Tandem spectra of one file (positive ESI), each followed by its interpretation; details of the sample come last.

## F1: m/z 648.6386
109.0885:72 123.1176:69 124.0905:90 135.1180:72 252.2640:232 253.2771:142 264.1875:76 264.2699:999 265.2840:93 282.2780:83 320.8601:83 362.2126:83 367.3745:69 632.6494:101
Small ions: 123.1176 C9H15+. RT = 398 s

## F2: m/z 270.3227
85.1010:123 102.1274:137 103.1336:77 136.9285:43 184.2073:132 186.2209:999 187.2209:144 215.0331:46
Not annotated. RT = 327 s

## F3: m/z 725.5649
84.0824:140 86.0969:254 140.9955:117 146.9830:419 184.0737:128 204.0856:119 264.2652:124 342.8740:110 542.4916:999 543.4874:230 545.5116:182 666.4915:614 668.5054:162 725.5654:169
Neutral losses: C3H9N to 666.4915. Small ions: 86.0969 C5H12N+. RT = 373 s

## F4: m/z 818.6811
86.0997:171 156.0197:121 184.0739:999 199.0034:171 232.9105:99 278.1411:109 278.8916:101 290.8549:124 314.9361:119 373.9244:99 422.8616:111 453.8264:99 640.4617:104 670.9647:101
A weak lead: PC O-38:2, C46H90NO7P, [M+NH4]+. The selected precursor is its M+1 isotope peak. (p = 0.53). RT = 334 s

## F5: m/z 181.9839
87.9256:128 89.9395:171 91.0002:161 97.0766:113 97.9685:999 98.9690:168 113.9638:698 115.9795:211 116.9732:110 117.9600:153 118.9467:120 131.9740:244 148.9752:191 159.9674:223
Likely inorganic or metal-containing ion. (p = 0.65). RT = 115 s

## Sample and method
MS platform: maXis
Sample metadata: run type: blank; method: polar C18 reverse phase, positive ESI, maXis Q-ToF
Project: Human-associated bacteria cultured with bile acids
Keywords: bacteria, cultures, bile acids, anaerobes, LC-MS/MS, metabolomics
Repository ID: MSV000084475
